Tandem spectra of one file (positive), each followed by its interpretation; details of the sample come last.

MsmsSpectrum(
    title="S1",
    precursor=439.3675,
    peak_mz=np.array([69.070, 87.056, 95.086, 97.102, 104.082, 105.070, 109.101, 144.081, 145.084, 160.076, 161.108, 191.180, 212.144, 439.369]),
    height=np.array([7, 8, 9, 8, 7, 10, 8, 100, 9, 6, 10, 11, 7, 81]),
    annotation=["C5H9+", "C3H7N2O+", "C7H11+", "C7H13+", "", "C8H9+", "C8H13+", "C10H10N+", "", "C10H10NO+", "C10H13N2+", "C14H23+", "", "precursor"]
)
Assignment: Ion C29H47N2O+, likely [M+H]+ of C29H46N2O; structure open. Class: Indoles and derivatives. Estimated probability 0.88. tR 16.7 min.

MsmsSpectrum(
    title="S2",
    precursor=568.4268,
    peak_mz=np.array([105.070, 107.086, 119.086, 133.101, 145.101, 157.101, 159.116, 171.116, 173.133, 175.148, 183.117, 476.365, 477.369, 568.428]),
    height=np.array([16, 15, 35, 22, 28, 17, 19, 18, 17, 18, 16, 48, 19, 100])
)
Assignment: By mass alone: 173.133 C13H17+, 171.116 C13H15+, 159.116 C12H15+, 157.101 C12H13+, 145.101 C11H13+, 133.101 C10H13+, 119.086 C9H11+, 107.086 C8H11+, 105.070 C8H9+. tR 16.7 min.

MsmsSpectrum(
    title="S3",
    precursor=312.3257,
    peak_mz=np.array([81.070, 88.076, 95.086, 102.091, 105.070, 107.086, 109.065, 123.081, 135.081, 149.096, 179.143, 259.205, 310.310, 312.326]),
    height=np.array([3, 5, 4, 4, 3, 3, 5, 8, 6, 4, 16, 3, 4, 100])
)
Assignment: Ion formula probably C20H42NO+. This scan alone may not settle the call. tR 16.7 min.

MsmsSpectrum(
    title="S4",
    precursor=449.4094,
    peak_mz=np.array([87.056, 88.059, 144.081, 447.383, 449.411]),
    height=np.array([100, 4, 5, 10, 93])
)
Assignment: Tentative formulas, best first: C28H53N2O2+ (score 0.76, explains 74%). The first would be C28H52N2O2 as [M+H]+. If C28H53N2O2+: fragment formulas: 144.081 C10H10N+, 87.056 C3H7N2O+. tR 16.8 min.

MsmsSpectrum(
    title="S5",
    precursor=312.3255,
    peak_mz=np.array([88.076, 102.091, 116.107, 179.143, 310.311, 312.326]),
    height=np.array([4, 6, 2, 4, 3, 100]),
    annotation=["C4H10NO+", "C5H12NO+", "C6H14NO+", "", "", "precursor"]
)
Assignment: Ion C20H42NO+, likely [M+H]+ of C20H41NO; structure open. Estimated probability 0.82. tR 16.8 min.
Ranked candidates for C20H41NO [M+H]+: 4-hexadecylmorpholine, CCCCCCCCCCCCCCCCN1CCOCC1 (0.23); Icosanamide, CCCCCCCCCCCCCCCCCCCC(N)=O (0.10); N-octadecylacetamide, CCCCCCCCCCCCCCCCCCNC(C)=O (0.05); N-hexadecylbutanamide, CCCCCCCCCCCCCCCCNC(=O)CCC (0.04); something else (0.58)

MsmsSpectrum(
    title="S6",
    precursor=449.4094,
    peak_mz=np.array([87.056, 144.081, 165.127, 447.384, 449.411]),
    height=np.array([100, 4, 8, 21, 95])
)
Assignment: Tentative formulas, best first: C28H53N2O2+ (score 0.75, explains 70%). The first would be C28H52N2O2 as [M+H]+. If C28H53N2O2+: peaks explained: 165.127 C11H17O+, 144.081 C10H10N+, 87.056 C3H7N2O+. tR 16.8 min.

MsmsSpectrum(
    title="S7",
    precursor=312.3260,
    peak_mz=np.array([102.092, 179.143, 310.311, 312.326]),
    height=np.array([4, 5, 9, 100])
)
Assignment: Ion formula probably C20H42NO+. tR 16.8 min.

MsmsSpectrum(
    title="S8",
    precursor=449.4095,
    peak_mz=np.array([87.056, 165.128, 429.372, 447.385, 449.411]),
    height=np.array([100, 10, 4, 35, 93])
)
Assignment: By mass alone: 165.128 C11H17O+, 87.056 C3H7N2O+. tR 16.8 min.

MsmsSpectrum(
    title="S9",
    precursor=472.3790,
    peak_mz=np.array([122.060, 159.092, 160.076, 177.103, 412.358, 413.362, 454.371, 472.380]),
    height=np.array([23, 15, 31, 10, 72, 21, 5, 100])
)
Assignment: Precursor loses C2H4O2 to 412.358. By mass alone: 122.060 C7H8NO+. tR 16.9 min.

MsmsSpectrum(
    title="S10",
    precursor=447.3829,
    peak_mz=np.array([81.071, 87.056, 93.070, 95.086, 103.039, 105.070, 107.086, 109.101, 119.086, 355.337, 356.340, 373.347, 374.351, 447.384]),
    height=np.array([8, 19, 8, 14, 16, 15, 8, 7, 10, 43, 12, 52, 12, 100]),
    annotation=["C6H9+", "", "C7H9+", "C7H11+", "C4H7O3+", "C8H9+", "C8H11+", "C8H13+", "C9H11+", "C26H43+ loss of C3H8O3", "", "C26H45O+ loss of C3H6O2", "", "precursor"]
)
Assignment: Ion formula probably C29H51O3+. This ion alone may not settle the call. Estimated probability 0.86. tR 16.9 min.

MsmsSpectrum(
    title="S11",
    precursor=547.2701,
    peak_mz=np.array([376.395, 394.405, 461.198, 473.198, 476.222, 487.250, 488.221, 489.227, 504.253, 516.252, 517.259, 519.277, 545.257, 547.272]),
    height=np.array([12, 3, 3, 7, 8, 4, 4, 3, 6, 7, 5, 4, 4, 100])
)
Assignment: Precursor loses CO to 519.277, CH2O to 517.259, C2H4O2 to 487.250. tR 16.9 min.

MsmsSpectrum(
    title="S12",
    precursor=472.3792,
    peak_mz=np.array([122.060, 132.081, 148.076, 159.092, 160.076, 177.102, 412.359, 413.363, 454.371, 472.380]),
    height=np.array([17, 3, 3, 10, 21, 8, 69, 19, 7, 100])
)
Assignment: Tentative formulas, best first: C30H50NO3+ (score 0.80, explains 70%). If C30H50NO3+: assigned ions: 412.359 C28H46NO+, 160.076 C10H10NO+, 148.076 C9H10NO+, 132.081 C9H10N+, 122.060 C7H8NO+. Precursor loses H2O to 454.371, C2H4O2 to 412.359. tR 16.9 min.

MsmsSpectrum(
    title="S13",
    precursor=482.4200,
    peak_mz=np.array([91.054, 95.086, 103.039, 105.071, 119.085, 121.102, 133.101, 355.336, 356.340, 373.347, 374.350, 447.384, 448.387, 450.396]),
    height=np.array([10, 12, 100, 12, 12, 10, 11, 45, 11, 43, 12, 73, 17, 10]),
    annotation=["C7H7+", "C7H11+", "C4H7O3+", "C8H9+", "C9H11+", "C9H13+", "C10H13+", "C26H43+", "", "C26H45O+", "", "C29H51O3+ loss of H2O + NH3", "", "C28H52NO3+ loss of CH4O"]
)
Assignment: A weak lead: MG 26:3, C29H52O4, [M+NH4]+. Estimated probability 0.91. tR 16.9 min.

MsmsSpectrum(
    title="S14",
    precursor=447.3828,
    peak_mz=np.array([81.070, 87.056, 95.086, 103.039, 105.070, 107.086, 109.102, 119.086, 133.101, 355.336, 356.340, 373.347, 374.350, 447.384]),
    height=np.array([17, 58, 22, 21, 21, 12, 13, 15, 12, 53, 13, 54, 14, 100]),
    annotation=["C6H9+", "", "C7H11+", "C4H7O3+", "C8H9+", "C8H11+", "C8H13+", "C9H11+", "C10H13+", "C26H43+ loss of C3H8O3", "", "C26H45O+ loss of C3H6O2", "", "precursor"]
)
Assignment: Ion formula probably C29H51O3+. The call may need more than this one scan. Estimated probability 0.65. tR 16.9 min.
Ranked candidates for C29H50O3 [M+H]+: CC1=C(C)C(=O)C2(CCC(C)CCCC(C)CCCC(C)CCCC(C)C)OC2(C)C1=O (0.09); CC1=C(C)C2=C(CCC(C)(CCCC(C)CCCC(C)CCCC(C)C)O2)C(C)(O)C1=O (0.06); CC1=C(C)C(C)(O)C(=O)C2=C1OC(C)(CCCC(C)CCCC(C)CCCC(C)C)CC2 (0.04); something else (0.81)

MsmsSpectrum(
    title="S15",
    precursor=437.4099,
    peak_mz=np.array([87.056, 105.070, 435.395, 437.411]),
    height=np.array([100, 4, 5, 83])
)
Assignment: Tentative formulas, best first: C27H53N2O2+ (score 0.71, explains 89%). The first would be C27H52N2O2 as [M+H]+. If C27H53N2O2+: fragments: 105.070 C8H9+, 87.056 C3H7N2O+. tR 17.0 min.

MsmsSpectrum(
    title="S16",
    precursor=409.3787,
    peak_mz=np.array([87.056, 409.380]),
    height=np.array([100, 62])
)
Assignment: Tentative formulas, best first: C25H49N2O2+ (score 0.62, explains 80%). By mass alone: 87.056 C3H7N2O+. tR 17.0 min.

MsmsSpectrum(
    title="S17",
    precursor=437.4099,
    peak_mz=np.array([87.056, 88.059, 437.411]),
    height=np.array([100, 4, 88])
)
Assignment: Tentative formulas, best first: C27H53N2O2+ (score 0.72, explains 88%). The first would be C27H52N2O2 as [M+H]+. By mass alone: 87.056 C3H7N2O+. tR 17.0 min.

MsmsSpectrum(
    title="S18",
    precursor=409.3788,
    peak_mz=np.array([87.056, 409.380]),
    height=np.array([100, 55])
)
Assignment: Tentative formulas, best first: C25H49N2O2+ (score 0.62, explains 77%). By mass alone: 87.056 C3H7N2O+. tR 17.0 min.

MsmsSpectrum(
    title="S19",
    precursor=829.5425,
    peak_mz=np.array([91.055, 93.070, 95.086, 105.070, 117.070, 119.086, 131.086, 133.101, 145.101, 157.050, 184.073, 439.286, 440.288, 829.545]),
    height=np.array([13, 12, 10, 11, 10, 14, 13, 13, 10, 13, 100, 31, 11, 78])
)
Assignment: By mass alone: 145.101 C11H13+, 133.101 C10H13+, 131.086 C10H11+, 119.086 C9H11+, 117.070 C9H9+, 105.070 C8H9+, 95.086 C7H11+, 93.070 C7H9+, 91.055 C7H7+. tR 17.1 min.

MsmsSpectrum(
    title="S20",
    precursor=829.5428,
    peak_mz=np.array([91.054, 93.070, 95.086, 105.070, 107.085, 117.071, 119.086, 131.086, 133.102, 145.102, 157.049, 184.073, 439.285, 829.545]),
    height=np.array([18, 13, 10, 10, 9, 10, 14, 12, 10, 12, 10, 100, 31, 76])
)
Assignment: By mass alone: 133.102 C10H13+, 131.086 C10H11+, 119.086 C9H11+, 117.071 C9H9+, 107.085 C8H11+, 105.070 C8H9+, 95.086 C7H11+, 93.070 C7H9+, 91.054 C7H7+. Often a marker: 91.054 (benzyl or tropylium); isomers are possible. tR 17.1 min.

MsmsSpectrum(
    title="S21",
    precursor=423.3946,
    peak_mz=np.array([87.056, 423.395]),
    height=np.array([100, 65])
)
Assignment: Tentative formulas, best first: C26H51N2O2+ (score 0.56, explains 71%). By mass alone: 87.056 C3H7N2O+. tR 17.2 min.

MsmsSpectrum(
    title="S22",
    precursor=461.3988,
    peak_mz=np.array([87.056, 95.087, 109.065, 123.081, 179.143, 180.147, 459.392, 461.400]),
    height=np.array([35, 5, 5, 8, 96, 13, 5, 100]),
    annotation=["", "", "C7H9O+", "C8H11O+", "C12H19O+", "", "", "precursor"]
)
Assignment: Ion formula probably C30H53O3+. Estimated probability 0.54. tR 17.3 min.

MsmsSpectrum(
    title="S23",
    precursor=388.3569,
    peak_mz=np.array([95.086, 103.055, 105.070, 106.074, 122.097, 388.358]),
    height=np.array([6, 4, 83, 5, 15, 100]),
    annotation=["C7H11+", "C8H7+", "C8H9+", "", "C8H12N+", "precursor"]
)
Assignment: [M+H]+ of C26H45NO; a weak lead is N-(2-phenylethyl)octadecanamide, CCCCCCCCCCCCCCCCCC(=O)NCCc1ccccc1 or something close to it. This structure is predicted, not taken from a compound database. Estimated probability 0.67. tR 17.3 min.
Ranked candidates for C26H45NO [M+H]+: N-(2-phenylethyl)octadecanamide, CCCCCCCCCCCCCCCCCC(=O)NCCc1ccccc1 (in silico) (0.67); something else (0.33)

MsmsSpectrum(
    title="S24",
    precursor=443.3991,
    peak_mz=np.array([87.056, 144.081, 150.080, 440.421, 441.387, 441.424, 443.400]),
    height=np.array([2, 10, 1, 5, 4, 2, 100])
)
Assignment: By mass alone: 144.081 C10H10N+, 87.056 C3H7N2O+. tR 17.3 min.

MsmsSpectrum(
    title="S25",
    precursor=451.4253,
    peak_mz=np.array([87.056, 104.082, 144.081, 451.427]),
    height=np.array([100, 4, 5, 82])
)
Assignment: Tentative formulas, best first: C28H55N2O2+ (score 0.60, explains 89%). The first would be C28H54N2O2 as [M+H]+. If C28H55N2O2+: assigned ions: 144.081 C10H10N+, 87.056 C3H7N2O+. tR 17.4 min.

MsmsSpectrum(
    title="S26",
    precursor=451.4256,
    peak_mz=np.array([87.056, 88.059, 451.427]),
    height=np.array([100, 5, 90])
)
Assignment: Tentative formulas, best first: C28H55N2O2+ (score 0.48, explains 69%). By mass alone: 87.056 C3H7N2O+. tR 17.5 min.

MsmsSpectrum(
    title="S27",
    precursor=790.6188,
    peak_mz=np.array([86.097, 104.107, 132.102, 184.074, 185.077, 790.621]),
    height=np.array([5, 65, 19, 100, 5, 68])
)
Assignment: A weak lead: PC 36:1, C44H86NO8P, [M+H]+. The selected precursor is its M+2 isotope peak. Estimated probability 0.66. tR 17.5 min.

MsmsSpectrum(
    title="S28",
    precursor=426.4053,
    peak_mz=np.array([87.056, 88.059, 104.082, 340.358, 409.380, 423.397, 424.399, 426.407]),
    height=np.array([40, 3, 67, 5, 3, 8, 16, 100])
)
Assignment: Tentative formulas, best first: C25H52N3O2+ (score 0.69, explains 68%). The first would be C25H51N3O2 as [M+H]+. If C25H52N3O2+: fragments: 409.380 C25H49N2O2+, 340.358 C22H46NO+, 104.082 C3H10N3O+, 87.056 C3H7N2O+. tR 17.6 min.

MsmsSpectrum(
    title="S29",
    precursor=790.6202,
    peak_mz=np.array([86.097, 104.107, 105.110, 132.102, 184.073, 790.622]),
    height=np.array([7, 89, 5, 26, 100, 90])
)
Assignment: A weak lead: PC 36:1, C44H86NO8P, [M+H]+. The selected precursor is its M+2 isotope peak. Estimated probability 0.69. tR 17.6 min.

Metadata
Sample origin: Callyspongia (sponge)
Sample: extract: dichloromethane-methanol (1:1); method: C18 reversed phase, positive ESI, Bruker ImpactII Qq-TOF; material: frozen sponge tissue; setting: Solomon Islands
Study: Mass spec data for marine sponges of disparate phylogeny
